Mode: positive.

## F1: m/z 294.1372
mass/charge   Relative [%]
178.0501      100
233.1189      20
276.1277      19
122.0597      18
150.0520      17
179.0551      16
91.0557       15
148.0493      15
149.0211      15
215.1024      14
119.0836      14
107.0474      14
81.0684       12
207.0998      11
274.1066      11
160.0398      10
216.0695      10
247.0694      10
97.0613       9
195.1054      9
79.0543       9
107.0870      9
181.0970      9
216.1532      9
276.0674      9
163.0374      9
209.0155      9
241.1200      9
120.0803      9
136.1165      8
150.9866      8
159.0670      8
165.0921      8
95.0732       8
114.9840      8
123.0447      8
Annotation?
Neutral losses: C8H13NO5 to 91.0557. Low-mass fragments fit 120.0803 C8H10N+, 79.0543 C6H7+. No confident formula. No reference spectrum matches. RT = 3.0 min

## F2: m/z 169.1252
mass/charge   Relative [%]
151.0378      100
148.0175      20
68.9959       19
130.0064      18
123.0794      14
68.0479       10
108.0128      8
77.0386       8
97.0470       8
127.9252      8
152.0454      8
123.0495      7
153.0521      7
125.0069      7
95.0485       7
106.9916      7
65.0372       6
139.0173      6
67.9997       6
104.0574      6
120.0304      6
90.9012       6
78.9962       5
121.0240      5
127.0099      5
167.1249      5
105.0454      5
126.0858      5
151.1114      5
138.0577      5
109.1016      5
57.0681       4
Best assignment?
Ion formula probably C10H17O2+. The call may need more than this one scan. Some main peaks are unassigned, so the spectrum may be mixed. RT = 2.2 min

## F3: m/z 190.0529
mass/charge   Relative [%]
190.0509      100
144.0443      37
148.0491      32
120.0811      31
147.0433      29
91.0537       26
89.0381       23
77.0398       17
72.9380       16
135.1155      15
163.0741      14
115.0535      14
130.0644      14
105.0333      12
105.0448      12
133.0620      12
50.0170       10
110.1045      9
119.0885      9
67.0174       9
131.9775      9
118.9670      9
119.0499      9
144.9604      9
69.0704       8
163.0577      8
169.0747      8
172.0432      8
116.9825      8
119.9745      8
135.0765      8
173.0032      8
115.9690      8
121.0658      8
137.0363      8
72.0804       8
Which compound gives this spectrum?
Neutral losses: CH2O2 to 144.0443. Low-mass fragments fit 115.0535 C9H7+, 72.0804 C4H10N+, 69.0704 C5H9+. No confident formula. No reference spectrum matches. RT = 2.2 min

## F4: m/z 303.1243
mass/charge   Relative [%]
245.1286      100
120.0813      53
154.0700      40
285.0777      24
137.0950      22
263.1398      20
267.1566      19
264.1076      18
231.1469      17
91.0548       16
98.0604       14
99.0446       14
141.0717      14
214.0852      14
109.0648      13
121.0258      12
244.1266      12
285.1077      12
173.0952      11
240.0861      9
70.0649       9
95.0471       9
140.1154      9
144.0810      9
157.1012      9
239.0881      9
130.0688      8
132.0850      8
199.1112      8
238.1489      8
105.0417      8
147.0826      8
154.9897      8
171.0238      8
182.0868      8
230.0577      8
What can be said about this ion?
Low-mass fragments fit 157.1012 C12H13+, 144.0810 C10H10N+, 120.0813 C8H10N+, 99.0446 C5H7O2+, 98.0604 C5H8NO+, 91.0548 C7H7+, 70.0649 C4H8N+. Often a marker: 120.0813 (phenylalanine immonium), 91.0548 (benzyl or tropylium); isomers are possible. No confident formula. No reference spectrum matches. RT = 3.1 min

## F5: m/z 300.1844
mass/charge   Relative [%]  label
247.1320      100           C15H19O3+ loss of 2 H2O + NH3
93.0695       94            C7H9+
265.1436      92            C15H21O4+ loss of H2O + NH3
237.1496      82            C14H21O3+ loss of CH5NO2
115.0413      59            C8H5N+•
229.1191      54
133.1017      52            C10H13+ loss of C5H13NO5
248.1392      45            C15H20O3+•
283.1530      44            C15H23O5+ loss of NH3
91.0538       43            C7H7+
201.1289      38
95.0472       36
105.0688      35            C8H9+ loss of C7H17NO5
219.1404      34
105.0429      33
266.1462      30
135.0800      29            C9H11O+ loss of C6H15NO4
134.1039      28
137.0611      27
117.0708      26
145.0634      26            C10H9O+ loss of C5H17NO4
109.0645      25            C7H9O+ loss of C8H17NO4
155.0686      25
127.0747      24            C7H11O2+ loss of C8H15NO3
69.0329       24            C4H5O+
116.0707      23            C5H10NO2+ loss of C10H16O3
103.0509      22
131.0868      22
156.0882      21
119.0859      20            C9H11+ loss of C6H15NO5
171.0818      19
173.0976      19
129.0715      18
177.0945      18
238.1464      18
121.0991      18
What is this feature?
Ion formula probably C15H26NO5+. RT = 2.7 min

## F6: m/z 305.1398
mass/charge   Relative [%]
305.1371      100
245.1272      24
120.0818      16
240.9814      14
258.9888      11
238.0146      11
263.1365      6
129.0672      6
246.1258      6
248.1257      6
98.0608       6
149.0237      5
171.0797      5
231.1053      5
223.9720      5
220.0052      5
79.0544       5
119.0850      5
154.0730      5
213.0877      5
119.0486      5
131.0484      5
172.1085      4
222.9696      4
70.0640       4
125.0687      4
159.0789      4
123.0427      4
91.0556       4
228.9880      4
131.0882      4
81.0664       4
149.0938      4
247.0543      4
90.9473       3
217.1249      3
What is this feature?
Neutral losses: C6H10O4 to 159.0789. Low-mass fragments fit 119.0850 C9H11+, 98.0608 C5H8NO+, 79.0544 C6H7+, 70.0640 C4H8N+. Often a marker: 70.0640 (proline immonium); isomers are possible. No confident formula. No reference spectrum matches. RT = 2.6 min

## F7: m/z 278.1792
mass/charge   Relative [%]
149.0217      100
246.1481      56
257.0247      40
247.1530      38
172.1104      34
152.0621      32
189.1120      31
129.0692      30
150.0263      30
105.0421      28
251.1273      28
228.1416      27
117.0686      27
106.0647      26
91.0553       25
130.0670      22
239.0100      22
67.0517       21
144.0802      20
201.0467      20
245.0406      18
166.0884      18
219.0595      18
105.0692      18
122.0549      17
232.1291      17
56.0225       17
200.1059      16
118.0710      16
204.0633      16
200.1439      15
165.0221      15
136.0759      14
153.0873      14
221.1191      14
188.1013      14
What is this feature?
No confident formula. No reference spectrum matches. RT = 2.5 min

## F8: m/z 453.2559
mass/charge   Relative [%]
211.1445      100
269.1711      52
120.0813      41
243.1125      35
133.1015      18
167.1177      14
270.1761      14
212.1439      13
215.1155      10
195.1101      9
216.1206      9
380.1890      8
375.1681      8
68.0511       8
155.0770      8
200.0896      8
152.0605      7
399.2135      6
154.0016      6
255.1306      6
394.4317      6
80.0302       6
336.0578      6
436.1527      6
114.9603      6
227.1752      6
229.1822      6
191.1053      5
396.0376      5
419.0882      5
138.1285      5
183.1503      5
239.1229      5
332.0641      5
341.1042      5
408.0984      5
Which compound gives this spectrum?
Low-mass fragments fit 138.1285 C9H16N+, 133.1015 C10H13+, 120.0813 C8H10N+. Often a marker: 120.0813 (phenylalanine immonium); isomers are possible. No confident formula. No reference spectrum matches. RT = 2.2 min

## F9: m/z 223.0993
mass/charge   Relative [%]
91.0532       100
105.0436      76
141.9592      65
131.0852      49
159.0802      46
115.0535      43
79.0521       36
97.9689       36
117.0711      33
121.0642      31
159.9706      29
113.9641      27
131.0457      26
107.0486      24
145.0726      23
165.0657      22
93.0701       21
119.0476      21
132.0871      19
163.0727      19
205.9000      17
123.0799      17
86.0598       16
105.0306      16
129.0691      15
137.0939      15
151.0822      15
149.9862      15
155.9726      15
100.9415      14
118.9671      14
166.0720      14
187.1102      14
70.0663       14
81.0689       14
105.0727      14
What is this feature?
Neutral losses: CH2O2 + H2O to 159.0802. Low-mass fragments fit 131.0852 C10H11+, 129.0691 C10H9+, 115.0535 C9H7+, 93.0701 C7H9+. No confident formula. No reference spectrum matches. RT = 2.3 min

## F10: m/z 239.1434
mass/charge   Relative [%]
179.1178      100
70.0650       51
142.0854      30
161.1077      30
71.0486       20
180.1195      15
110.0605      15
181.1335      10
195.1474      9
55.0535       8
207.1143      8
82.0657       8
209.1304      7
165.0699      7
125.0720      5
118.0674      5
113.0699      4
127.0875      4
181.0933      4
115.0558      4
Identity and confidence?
Low-mass fragments fit 55.0535 C4H7+. No confident formula. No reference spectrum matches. RT = 2.6 min

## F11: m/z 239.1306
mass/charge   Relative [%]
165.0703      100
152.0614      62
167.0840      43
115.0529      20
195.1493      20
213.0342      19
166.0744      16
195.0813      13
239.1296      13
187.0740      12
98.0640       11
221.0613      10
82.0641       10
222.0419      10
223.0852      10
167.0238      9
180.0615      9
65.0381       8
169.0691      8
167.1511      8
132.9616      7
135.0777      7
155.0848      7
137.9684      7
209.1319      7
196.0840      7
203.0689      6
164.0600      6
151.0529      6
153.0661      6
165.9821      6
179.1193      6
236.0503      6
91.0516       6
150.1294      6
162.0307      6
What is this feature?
Low-mass fragments fit 65.0381 C5H5+. No confident formula. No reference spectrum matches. RT = 2.4 min

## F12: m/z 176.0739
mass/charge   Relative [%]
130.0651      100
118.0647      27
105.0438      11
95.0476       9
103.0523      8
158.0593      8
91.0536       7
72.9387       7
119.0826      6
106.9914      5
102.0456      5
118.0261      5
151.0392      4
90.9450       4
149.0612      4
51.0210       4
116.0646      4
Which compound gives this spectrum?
No confident formula. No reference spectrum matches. RT = 2.4 min

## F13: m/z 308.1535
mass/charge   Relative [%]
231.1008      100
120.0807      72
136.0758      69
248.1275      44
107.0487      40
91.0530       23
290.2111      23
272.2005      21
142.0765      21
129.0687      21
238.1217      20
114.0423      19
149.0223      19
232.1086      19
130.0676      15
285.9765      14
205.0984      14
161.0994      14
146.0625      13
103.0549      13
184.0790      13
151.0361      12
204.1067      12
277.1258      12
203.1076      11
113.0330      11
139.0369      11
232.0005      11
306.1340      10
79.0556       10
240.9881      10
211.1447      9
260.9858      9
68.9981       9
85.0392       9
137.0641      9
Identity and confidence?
Low-mass fragments fit 136.0758 C8H10NO+, 120.0807 C8H10N+, 103.0549 C8H7+, 85.0392 C3H5N2O+. Often a marker: 136.0758 (tyrosine immonium), 120.0807 (phenylalanine immonium); isomers are possible. Tentative formulas, best first: C16H22NO5+ (score 0.21, explains 68%). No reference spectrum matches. RT = 2.6 min

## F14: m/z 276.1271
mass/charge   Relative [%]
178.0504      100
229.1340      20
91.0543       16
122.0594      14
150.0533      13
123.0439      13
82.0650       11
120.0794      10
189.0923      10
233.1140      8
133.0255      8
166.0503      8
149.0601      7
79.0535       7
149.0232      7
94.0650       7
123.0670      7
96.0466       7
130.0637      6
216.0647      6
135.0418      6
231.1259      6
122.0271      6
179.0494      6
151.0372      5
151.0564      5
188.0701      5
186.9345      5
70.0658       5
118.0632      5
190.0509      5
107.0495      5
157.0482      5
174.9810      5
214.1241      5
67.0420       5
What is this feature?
Low-mass fragments fit 94.0650 C6H8N+, 91.0543 C7H7+, 82.0650 C5H8N+, 79.0535 C6H7+, 70.0658 C4H8N+. Often a marker: 91.0543 (benzyl or tropylium); isomers are possible. Tentative formulas, best first: C15H18NO4+ (score 0.16, explains 71%). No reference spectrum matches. RT = 2.9 min

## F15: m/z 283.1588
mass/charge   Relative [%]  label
130.0652      100
91.0543       87            C7H7+ loss of C8H16O5
237.1486      71            C14H21O3+ loss of CH2O2
247.1310      55            C15H19O3+ loss of 2 H2O
219.1353      55
93.0693       49            C7H9+ loss of C8H14O5
79.0545       39            C6H7+
131.0856      35            C10H11+ loss of C5H12O5
133.1005      34            C10H13+ loss of C5H10O5
183.1185      34
81.0686       32            C6H9+
115.0379      30            C5H7O3+ loss of C10H16O2
117.0683      29
201.1258      28            C14H17O+ loss of CH6O4
105.0688      27            C8H9+ loss of C7H14O5
129.0680      23
229.1225      22            C15H17O2+ loss of 3 H2O
191.1060      22            C12H15O2+ loss of C3H8O3
143.0842      20            C11H11+ loss of C4H12O5
135.0801      20            C9H11O+ loss of C6H12O4
238.1529      20
119.0863      18            C9H11+ loss of C6H12O5
173.0967      18            C12H13O+ loss of C3H10O4
265.1394      16
115.0534      16            C9H7+ loss of C6H16O5
69.0335       16            C4H5O+
128.0609      16            C10H8+•
125.0598      16            C7H9O2+ loss of C8H14O3
155.0862      16            C12H11+ loss of C3H12O5
145.1025      15
107.0880      15
116.0632      15
87.0425       14
109.0638      14            C7H9O+ loss of C8H14O4
173.1303      13
132.0873      13
Identity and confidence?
The ion is C15H23O5+. RT = 2.6 min.
Structure candidates for C15H22O5 [M+H]+, most likely first: artemisinin, CC1CCC2C(C)C(=O)OC3OC4(C)CCC1C32OO4: 0.14; CCC1C(=O)OC2OC3(C)CCC4CCCC1C42OO3: 0.08; other: 0.78

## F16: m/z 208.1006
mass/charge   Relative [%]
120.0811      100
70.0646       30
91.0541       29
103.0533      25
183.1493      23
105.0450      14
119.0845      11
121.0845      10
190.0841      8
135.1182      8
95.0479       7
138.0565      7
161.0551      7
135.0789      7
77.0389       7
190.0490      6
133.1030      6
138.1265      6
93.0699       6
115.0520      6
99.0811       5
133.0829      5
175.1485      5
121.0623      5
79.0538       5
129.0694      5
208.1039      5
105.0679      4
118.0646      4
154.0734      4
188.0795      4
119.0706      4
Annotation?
Low-mass fragments fit 99.0811 C6H11O+, 70.0646 C4H8N+. Often a marker: 70.0646 (proline immonium); isomers are possible. No confident formula. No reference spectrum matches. RT = 2.2 min

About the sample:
Organism or sample type: Stachybotrys
Instrument: Xevo G2 Q-Tof
Study: Stachybotrys at
Tags: spirolactans
MassIVE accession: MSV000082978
